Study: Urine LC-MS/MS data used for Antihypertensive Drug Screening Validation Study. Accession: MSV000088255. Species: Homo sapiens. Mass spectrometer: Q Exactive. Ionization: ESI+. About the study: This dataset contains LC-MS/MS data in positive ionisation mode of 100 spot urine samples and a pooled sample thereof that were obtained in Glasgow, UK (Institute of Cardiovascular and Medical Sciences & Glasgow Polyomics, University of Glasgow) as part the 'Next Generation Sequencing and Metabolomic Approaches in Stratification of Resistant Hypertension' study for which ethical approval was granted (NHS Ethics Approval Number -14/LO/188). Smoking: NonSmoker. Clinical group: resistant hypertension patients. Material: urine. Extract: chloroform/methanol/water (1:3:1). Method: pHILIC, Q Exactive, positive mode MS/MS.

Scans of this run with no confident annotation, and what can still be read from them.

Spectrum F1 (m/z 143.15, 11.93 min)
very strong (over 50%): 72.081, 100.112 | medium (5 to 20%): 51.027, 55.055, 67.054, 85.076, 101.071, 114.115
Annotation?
Possibly a dimer of the ion at 72.081.

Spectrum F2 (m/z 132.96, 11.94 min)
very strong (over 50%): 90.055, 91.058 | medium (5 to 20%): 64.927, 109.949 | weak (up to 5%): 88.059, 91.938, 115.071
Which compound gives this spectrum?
Reads as inorganic or metal-containing ion. A better scan would help confirm this.

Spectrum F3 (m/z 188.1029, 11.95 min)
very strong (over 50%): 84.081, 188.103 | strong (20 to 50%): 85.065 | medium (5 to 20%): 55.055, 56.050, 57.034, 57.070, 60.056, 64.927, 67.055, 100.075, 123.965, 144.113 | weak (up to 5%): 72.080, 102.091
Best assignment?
Small ions: 144.113 C6H14N3O+, 100.075 C5H10NO+, 85.065 C5H9O+, 84.081 C5H10N+, 57.070 C4H9+, 57.034 C3H5O+, 56.050 C3H6N+, 55.055 C4H7+.

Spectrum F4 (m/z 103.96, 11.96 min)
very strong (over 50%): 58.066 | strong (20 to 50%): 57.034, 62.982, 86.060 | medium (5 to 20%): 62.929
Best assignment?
Unassigned.

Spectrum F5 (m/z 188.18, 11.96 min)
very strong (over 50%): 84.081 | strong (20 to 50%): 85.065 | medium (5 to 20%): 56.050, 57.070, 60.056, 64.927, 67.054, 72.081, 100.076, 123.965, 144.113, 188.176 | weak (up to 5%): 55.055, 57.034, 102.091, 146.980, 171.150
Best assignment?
Not annotated.

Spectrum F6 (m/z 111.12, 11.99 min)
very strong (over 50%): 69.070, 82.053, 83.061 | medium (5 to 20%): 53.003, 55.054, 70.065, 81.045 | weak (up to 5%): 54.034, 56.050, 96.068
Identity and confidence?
No annotation.

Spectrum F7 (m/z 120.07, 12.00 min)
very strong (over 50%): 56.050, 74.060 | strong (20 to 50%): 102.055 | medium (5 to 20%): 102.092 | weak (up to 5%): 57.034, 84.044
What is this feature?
No confident match or formula.

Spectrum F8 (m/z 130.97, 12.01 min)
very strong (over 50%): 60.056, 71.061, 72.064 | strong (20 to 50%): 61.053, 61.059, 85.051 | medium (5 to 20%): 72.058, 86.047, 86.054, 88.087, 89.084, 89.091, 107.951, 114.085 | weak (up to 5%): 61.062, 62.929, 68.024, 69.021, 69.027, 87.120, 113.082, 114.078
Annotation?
Reads as inorganic or metal-containing ion. A better scan would help confirm this.

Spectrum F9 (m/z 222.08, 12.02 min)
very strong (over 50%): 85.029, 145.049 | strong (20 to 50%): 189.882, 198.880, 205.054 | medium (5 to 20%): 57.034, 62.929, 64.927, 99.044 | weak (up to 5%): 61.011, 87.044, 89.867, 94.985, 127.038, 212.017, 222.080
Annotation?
Small ions: 99.044 C5H7O2+, 85.029 C4H5O2+, 57.034 C3H5O+.

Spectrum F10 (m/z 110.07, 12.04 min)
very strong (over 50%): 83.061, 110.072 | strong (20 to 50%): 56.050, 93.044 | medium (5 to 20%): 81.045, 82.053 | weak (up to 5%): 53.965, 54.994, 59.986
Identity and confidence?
Small ions: 93.044 C5H5N2+, 83.061 C4H7N2+, 81.045 C4H5N2+, 56.050 C3H6N+.

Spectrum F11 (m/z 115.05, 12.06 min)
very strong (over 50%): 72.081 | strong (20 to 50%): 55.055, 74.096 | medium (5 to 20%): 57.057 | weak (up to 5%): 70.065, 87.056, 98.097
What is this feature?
Unknown.

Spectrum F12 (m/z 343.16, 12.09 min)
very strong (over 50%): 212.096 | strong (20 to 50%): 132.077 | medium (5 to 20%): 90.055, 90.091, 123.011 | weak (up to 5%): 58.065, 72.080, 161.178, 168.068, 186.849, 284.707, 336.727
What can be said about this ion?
Small ions: 90.091 C4H12NO+, 90.055 C3H8NO2+.

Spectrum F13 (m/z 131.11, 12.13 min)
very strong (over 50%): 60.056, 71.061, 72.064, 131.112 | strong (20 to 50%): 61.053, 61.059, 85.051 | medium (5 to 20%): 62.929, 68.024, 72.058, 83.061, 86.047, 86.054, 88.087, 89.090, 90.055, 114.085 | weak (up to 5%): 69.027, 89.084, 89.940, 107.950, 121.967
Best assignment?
No annotation.

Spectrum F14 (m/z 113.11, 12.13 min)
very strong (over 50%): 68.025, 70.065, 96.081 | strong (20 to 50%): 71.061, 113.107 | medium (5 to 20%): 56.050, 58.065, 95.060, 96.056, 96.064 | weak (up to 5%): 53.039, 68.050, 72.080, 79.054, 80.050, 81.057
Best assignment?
Unknown.

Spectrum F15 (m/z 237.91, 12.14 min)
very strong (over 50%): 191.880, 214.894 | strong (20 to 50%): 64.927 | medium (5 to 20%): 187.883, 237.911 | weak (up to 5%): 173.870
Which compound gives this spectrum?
Reads as inorganic or metal-containing ion.
